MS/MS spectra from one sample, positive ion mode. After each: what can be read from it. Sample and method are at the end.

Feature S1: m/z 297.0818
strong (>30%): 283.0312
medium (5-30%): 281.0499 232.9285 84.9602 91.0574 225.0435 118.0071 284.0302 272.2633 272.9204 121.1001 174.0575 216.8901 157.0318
Reads as metal adduct ion. A better scan would help confirm this. Estimated probability 0.71. Elutes at 2 s.

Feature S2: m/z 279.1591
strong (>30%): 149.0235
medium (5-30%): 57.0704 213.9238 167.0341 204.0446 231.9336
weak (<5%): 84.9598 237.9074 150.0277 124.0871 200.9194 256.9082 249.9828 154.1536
C16H23O4+; most likely C16H22O4 as [M+H]+. No structure assigned. Class: Benzene and substituted derivatives. A better scan would help confirm this. Estimated probability 0.84. Elutes at 3 s.
Peak formulas, by exact mass: m/z 167.0341 C8H7O4+ | m/z 149.0235 C8H5O3+ | m/z 57.0704 C4H9+
Candidates for C16H22O4 [M+H]+, with the chance of each: Octyl hydrogen phthalate, CCCCCCCCOC(=O)c1ccccc1C(=O)O (0.23) | Diisobutyl phthalate, CC(C)COC(=O)c1ccccc1C(=O)OCC(C)C (0.09) | Dibutyl phthalate, CCCCOC(=O)c1ccccc1C(=O)OCCCC (0.04) | 2-Methyl butyl propyl phthalate, CCCOC(=O)c1ccccc1C(=O)OCC(C)CC (0.04) | none of these (0.60)

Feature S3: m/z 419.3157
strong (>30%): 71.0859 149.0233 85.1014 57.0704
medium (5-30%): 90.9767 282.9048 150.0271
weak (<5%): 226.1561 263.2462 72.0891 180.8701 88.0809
C26H43O4+; most likely C26H42O4 as [M+H]+. No structure assigned. Estimated probability 0.97. Elutes at 4 s.
Peak formulas, by exact mass: m/z 149.0233 C8H5O3+ | m/z 85.1014 C6H13+ | m/z 71.0859 C5H11+ | m/z 57.0704 C4H9+
Candidates for C26H42O4 [M+H]+, with the chance of each: Diisononyl phthalate, CC(C)CCCCCCOC(=O)c1ccccc1C(=O)OCCCCCCC(C)C (0.30) | Bis(3,5,5-trimethylhexyl) phthalate, CC(CCOC(=O)c1ccccc1C(=O)OCCC(C)CC(C)(C)C)CC(C)(C)C (0.05) | bis(2,4-dimethylheptyl) benzene-1,2-dicarboxylate, CCCC(C)CC(C)COC(=O)c1ccccc1C(=O)OCC(C)CC(C)CCC (0.03) | none of these (0.62)

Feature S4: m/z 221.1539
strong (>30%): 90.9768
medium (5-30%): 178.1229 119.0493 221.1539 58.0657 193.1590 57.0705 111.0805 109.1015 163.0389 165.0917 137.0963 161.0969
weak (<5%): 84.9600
The ion is C14H21O2+. Some main peaks are unassigned, so the spectrum may be mixed. Elutes at 4 s.

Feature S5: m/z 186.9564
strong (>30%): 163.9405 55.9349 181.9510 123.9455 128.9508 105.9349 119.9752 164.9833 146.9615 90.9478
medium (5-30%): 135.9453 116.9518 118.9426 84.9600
Reads as inorganic or metal-containing ion. Estimated probability 0.80. Elutes at 5 s.

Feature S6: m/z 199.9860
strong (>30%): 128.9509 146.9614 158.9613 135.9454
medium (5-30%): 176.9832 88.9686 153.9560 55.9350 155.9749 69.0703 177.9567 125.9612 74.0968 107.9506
Reads as inorganic or metal-containing ion. Estimated probability 0.80. Elutes at 5 s.

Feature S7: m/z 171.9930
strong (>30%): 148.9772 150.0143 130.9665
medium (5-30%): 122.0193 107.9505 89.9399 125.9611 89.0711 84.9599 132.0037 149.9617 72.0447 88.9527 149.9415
Reads as inorganic or metal-containing ion. Estimated probability 0.80. Elutes at 5 s.

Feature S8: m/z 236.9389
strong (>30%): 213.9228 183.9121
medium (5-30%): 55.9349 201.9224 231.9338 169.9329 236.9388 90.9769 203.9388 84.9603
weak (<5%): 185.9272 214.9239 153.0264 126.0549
Reads as inorganic or metal-containing ion. Estimated probability 0.80. Elutes at 5 s.

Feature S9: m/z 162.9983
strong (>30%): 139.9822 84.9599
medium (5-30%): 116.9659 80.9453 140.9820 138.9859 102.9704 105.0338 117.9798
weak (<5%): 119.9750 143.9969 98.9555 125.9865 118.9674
Reads as inorganic or metal-containing ion. Estimated probability 0.80. Elutes at 5 s.

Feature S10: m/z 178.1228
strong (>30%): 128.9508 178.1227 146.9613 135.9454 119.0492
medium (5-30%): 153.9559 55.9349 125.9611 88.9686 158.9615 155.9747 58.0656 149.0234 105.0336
The ion is C11H16NO+. Some main peaks are unassigned, so the spectrum may be mixed. Elutes at 6 s.

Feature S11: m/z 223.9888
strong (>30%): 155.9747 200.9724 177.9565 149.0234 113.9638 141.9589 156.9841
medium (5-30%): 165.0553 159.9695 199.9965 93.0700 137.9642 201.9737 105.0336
Reads as inorganic or metal-containing ion. Estimated probability 0.80. Elutes at 6 s.

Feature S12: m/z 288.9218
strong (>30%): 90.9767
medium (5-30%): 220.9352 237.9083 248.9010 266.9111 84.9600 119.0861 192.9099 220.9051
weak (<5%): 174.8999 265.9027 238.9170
Reads as inorganic or metal-containing ion. Estimated probability 0.80. Elutes at 6 s.

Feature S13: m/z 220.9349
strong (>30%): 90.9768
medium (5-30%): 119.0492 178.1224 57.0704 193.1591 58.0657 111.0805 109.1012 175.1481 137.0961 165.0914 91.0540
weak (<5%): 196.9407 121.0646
No confident match or formula. Elutes at 7 s.

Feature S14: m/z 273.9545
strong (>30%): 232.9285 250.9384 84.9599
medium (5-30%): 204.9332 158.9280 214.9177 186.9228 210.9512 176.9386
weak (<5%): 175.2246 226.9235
Reads as inorganic or metal-containing ion. Estimated probability 0.80. Elutes at 7 s.

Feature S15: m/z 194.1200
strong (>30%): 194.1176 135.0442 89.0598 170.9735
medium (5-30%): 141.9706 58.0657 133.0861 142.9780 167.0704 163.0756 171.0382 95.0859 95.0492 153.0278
C11H16NO2+; most likely C11H15NO2 as [M+H]+. No structure assigned. Estimated probability 0.86. Elutes at 9 s.
Peak formulas, by exact mass: m/z 194.1176 C11H16NO2+ (precursor) | m/z 163.0756 C10H11O2+ | m/z 135.0442 C8H7O2+ | m/z 95.0859 C7H11+ | m/z 95.0492 C6H7O+ | m/z 58.0657 C3H8N+

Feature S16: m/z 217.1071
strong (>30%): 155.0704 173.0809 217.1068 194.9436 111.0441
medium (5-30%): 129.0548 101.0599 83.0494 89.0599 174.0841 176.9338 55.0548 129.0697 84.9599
[M+H]+ of C10H16O5; a weak lead is Lactone G (AA-DEG), O=C1CCCCC(=O)OCCOCCO1 or something close to it. Estimated probability 0.59. Elutes at 13 s.
Peak formulas, by exact mass: m/z 217.1068 C10H17O5+ (precursor) | m/z 173.0809 C8H13O4+ | m/z 155.0704 C8H11O3+ | m/z 129.0548 C6H9O3+ | m/z 111.0441 C6H7O2+ | m/z 101.0599 C5H9O2+ | m/z 89.0599 C4H9O2+ | m/z 83.0494 C5H7O+ | m/z 55.0548 C4H7+
Candidates for C10H16O5 [M+H]+, with the chance of each: Lactone G (AA-DEG), O=C1CCCCC(=O)OCCOCCO1 (0.38) | none of these (0.62)

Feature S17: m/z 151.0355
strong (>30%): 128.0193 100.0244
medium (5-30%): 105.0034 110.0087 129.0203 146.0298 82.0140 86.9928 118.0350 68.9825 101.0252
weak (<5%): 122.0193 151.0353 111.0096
Probably not a sample metabolite as such: magnesium adduct ion, MgC5H7N2O2+. Estimated probability 0.79. Elutes at 14 s.

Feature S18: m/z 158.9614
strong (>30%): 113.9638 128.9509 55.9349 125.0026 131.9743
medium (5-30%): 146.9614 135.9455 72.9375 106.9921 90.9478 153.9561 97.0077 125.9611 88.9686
Reads as inorganic or metal-containing ion. Estimated probability 0.80. Elutes at 14 s.

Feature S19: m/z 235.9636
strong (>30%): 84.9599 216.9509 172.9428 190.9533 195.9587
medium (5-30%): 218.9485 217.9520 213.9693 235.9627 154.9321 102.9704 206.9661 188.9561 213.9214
Reads as inorganic or metal-containing ion. Estimated probability 0.80. Elutes at 15 s.

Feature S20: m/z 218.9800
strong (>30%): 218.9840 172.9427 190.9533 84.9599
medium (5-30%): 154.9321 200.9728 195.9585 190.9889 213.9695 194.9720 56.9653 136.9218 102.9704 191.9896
Reads as inorganic or metal-containing ion. Estimated probability 0.80. Elutes at 15 s.

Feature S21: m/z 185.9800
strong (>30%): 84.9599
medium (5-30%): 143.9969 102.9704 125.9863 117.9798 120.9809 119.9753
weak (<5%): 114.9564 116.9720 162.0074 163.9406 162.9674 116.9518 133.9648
Reads as inorganic or metal-containing ion. Estimated probability 0.80. Elutes at 15 s.

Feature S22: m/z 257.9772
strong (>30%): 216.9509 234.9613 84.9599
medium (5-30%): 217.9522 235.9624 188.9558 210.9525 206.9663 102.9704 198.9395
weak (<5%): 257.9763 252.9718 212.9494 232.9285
Reads as inorganic or metal-containing ion. Estimated probability 0.80. Elutes at 16 s.

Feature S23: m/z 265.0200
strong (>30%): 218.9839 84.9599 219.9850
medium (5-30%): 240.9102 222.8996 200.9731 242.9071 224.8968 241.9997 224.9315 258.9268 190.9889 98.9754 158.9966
Reads as inorganic or metal-containing ion. Estimated probability 0.80. Elutes at 16 s.

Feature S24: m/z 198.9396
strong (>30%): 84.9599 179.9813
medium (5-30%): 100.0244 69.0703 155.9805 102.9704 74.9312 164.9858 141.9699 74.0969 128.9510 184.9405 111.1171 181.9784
Reads as inorganic or metal-containing ion. Estimated probability 0.65. Elutes at 16 s.

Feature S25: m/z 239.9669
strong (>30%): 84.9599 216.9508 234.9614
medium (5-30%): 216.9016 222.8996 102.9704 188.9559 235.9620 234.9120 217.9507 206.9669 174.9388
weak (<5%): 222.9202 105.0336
Reads as inorganic or metal-containing ion. Estimated probability 0.80. Elutes at 17 s.

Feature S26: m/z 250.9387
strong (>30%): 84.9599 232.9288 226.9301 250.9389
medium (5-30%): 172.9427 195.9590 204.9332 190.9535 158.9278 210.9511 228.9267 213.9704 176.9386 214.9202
Losses from the precursor: H2O to 232.9288, CH2O2 to 204.9332, C2H2O3 to 176.9386. Elutes at 17 s.

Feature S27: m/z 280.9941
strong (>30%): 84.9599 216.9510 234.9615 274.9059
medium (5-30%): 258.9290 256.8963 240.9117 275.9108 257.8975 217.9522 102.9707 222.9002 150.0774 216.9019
Reads as inorganic or metal-containing ion. Estimated probability 0.80. Elutes at 17 s.

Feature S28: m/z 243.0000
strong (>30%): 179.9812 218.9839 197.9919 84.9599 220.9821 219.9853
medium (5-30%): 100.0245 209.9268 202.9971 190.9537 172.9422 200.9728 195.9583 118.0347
Reads as inorganic or metal-containing ion. Estimated probability 0.65. Elutes at 17 s.

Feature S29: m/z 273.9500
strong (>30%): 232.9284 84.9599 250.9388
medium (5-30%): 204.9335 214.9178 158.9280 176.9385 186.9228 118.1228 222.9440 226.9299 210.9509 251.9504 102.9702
Reads as inorganic or metal-containing ion. Estimated probability 0.80. Elutes at 17 s.

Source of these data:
MS platform: Q Exactive
Study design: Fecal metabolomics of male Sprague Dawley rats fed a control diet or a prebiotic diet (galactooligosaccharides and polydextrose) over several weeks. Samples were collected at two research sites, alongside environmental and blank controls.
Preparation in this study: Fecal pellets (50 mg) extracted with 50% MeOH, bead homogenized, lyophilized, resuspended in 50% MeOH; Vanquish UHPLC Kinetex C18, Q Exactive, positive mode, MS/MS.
Material: water
Run type: medium control
Data set: ONR RatStudy
